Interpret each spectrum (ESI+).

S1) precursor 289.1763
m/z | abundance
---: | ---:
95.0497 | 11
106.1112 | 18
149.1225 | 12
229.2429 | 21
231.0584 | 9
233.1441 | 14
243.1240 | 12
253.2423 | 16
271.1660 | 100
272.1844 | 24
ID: Mass differences fit H2O to 271.1660. Formula candidates: C13H25N2O5+ (score 0.81, explains 29%). If right, neutral C13H24N2O5, [M+H]+. Assuming C13H25N2O5+: fragment formulas: 271.1660 C13H23N2O4+, 243.1240 C12H19O5+, 95.0497 C6H7O+. tR 47.5 min.

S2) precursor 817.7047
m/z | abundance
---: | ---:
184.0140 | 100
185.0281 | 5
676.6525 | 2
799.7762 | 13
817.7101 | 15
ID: Tentative composition C47H96N2O6P+. The selected precursor is its M+2 isotope peak. Confidence 0.53. tR 66.1 min.

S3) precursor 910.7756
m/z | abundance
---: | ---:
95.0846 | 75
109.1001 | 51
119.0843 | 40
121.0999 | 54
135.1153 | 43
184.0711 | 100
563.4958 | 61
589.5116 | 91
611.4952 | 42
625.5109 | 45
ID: Not annotated. tR 70.0 min.

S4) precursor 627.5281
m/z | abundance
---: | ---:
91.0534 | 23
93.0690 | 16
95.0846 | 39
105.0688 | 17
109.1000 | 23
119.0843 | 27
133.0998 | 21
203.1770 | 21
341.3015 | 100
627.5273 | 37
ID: Fragments with one fitting formula: 91.0534 C7H7+. Commonly read as 91.0534 (benzyl or tropylium), though other structures fit. tR 50.9 min.

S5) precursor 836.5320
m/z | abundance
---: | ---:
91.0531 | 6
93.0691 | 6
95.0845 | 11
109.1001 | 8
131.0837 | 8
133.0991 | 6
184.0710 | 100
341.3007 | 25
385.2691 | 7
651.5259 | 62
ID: Fragments with one fitting formula: 93.0691 C7H9+. tR 51.2 min.

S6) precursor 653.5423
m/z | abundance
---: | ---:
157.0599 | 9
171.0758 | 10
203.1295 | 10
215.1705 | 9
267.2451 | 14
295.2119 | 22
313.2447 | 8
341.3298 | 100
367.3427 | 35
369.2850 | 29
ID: Fragments with one fitting formula: 171.0758 C7H11N2O3+, 157.0599 C6H9N2O3+. tR 52.1 min.

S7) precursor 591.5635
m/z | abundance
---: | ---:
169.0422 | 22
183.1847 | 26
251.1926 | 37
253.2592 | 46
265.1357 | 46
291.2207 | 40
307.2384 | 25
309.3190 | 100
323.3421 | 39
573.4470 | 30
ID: Unassigned. tR 54.9 min.

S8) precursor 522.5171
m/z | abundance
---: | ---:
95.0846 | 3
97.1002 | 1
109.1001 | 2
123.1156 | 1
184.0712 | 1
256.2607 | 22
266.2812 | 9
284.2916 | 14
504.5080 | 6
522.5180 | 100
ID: Mass differences fit H2O to 504.5080. Fragments with one fitting formula: 95.0846 C7H11+. tR 57.2 min.

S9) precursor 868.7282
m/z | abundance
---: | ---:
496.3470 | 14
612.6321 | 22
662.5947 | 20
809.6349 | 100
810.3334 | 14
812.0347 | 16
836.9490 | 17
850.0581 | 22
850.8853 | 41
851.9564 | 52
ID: Tentative composition C55H96NO6+. The selected precursor is its M+2 isotope peak. tR 68.5 min.

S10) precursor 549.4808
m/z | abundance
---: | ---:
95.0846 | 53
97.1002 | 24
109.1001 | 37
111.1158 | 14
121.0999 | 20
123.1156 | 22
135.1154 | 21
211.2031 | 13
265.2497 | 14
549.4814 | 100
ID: Fragments with one fitting formula: 95.0846 C7H11+. tR 69.5 min.

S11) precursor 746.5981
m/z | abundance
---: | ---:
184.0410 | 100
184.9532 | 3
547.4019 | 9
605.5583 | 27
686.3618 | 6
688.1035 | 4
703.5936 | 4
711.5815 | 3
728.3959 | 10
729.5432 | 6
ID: Formula candidates: C42H86NO5P2+ (score 0.11, explains 51%). tR 83.1 min.

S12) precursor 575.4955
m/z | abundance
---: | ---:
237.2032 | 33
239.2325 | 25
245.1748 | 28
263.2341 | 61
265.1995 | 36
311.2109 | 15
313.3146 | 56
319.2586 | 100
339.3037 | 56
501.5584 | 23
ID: No confident match or formula. tR 70.7 min.

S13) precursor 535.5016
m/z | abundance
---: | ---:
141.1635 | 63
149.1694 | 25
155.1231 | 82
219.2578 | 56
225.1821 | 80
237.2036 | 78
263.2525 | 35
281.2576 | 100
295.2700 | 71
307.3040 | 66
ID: Fragments with one fitting formula: 141.1635 C10H21+. tR 71.8 min.

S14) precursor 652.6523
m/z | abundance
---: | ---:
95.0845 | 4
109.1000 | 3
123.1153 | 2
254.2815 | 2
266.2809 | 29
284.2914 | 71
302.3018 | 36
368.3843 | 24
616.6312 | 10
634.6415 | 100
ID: Mass differences fit H2O to 634.6415, 2 H2O to 616.6312. tR 66.7 min.

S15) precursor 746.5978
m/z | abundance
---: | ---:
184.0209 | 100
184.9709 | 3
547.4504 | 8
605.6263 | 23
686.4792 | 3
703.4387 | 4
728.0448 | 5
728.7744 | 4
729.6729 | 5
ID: Formula candidates: C42H86NO5P2+ (score 0.10, explains 48%). tR 80.0 min.

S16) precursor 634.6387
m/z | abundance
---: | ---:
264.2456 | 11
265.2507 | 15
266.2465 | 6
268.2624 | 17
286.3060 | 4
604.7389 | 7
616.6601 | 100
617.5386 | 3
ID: Tentative composition C42H82NO2+. The selected precursor is its M+2 isotope peak. tR 65.6 min.

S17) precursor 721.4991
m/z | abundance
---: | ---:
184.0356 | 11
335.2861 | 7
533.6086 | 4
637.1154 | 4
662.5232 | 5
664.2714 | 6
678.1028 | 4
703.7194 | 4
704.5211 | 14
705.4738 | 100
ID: Formula candidates: C38H74O10P+ (score 0.08, explains 46%). tR 84.8 min.

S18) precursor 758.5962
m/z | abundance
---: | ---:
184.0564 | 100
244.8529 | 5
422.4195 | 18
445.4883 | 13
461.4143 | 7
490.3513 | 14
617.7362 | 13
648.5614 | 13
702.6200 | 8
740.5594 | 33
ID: Tentative composition C43H83NO7P+. The selected precursor is its M+2 isotope peak. tR 61.4 min.

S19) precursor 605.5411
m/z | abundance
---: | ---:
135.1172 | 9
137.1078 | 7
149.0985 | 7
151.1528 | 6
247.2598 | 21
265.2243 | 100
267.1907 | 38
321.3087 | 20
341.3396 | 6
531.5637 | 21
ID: Tentative composition C39H71O4+. The selected precursor is its M+2 isotope peak. tR 56.1 min.

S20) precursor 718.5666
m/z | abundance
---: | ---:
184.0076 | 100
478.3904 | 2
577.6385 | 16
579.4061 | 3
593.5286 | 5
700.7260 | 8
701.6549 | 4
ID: Formula candidates: C40H82NO5P2+ (score 0.18, explains 47%). tR 66.6 min.

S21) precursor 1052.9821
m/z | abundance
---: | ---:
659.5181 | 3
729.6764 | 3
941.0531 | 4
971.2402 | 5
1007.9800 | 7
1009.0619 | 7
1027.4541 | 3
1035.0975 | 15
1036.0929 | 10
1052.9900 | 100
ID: Unassigned. tR 74.8 min.

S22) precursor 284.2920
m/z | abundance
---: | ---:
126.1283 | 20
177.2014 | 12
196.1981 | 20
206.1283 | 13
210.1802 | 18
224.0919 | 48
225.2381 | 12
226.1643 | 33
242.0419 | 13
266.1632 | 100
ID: Unassigned. tR 87.7 min.

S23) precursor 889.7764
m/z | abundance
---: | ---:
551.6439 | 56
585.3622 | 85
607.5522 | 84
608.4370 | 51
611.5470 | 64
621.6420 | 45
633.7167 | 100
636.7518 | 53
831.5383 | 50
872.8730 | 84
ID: Tentative composition C51H106N2O7P+. A better scan would help confirm this. tR 69.8 min.

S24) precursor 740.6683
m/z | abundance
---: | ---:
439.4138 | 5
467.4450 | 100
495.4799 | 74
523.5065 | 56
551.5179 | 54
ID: Formula candidates: C45H91NO4P+ (score 0.21, explains 97%). tR 68.5 min.

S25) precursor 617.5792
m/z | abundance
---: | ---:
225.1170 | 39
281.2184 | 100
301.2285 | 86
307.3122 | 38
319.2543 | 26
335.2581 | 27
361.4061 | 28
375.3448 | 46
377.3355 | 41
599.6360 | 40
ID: No annotation. tR 65.7 min.

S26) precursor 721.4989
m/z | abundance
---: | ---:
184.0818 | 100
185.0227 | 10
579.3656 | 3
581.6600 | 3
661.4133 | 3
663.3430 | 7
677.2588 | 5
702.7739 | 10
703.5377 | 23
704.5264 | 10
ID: Formula candidates: C40H69N2O9+ (score 0.18, explains 46%). tR 78.2 min.

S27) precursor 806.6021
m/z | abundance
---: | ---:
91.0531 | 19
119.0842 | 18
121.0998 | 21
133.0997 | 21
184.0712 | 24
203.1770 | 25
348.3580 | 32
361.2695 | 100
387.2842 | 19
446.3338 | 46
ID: Not annotated. tR 61.5 min.

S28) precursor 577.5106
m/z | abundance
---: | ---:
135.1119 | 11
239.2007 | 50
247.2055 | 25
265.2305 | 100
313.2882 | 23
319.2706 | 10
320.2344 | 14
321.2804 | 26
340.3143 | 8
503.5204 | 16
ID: Formula candidates: C37H70O2P+ (score 0.15, explains 56%). tR 70.7 min.

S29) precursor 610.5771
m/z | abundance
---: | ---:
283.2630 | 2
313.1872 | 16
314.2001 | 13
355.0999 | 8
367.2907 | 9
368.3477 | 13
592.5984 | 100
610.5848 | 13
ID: Tentative composition C38H76NO4+. A better scan would help confirm this. Much of the strong signal is not assigned to this ion. tR 65.3 min.

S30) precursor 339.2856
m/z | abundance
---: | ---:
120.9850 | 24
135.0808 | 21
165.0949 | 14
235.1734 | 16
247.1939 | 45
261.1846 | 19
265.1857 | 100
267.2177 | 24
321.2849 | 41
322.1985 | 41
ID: Fragments with one fitting formula: 135.0808 C9H11O+. tR 42.6 min.

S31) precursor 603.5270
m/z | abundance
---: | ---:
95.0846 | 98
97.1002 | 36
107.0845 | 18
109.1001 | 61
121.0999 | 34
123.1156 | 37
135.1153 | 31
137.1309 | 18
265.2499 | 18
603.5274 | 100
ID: Fragments with one fitting formula: 95.0846 C7H11+. tR 52.5 min.

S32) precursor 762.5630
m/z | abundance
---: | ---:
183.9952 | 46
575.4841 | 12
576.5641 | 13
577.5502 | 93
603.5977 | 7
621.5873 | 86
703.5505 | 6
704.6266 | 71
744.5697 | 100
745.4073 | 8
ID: Tentative composition C41H81NO9P+. tR 48.0 min.

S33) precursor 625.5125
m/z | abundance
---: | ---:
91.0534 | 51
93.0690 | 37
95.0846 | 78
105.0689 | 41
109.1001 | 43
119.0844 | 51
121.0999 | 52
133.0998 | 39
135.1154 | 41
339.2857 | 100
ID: Fragments with one fitting formula: 95.0846 C7H11+, 93.0690 C7H9+, 91.0534 C7H7+. Commonly read as 91.0534 (benzyl or tropylium), though other structures fit. tR 54.4 min.

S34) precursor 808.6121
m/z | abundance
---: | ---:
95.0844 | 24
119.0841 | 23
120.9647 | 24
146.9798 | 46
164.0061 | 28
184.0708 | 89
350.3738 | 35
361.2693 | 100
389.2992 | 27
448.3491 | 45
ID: Unassigned. tR 63.7 min.

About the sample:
Species: Homo sapiens
Instrument: LTQ Orbitrap Velos
Study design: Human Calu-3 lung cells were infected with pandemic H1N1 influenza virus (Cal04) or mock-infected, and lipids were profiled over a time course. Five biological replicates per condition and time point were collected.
Sample: method: lipidomics LC-MS/MS, positive mode, C18 column, LTQ Orbitrap Velos; extract: MPLEx chloroform/methanol, organic phase (lipids); strain: Calu-3; treatment: pandemic H1N1 influenza virus (Cal04); time: 36 h; material: cultured lung cells, lipid extract
Title: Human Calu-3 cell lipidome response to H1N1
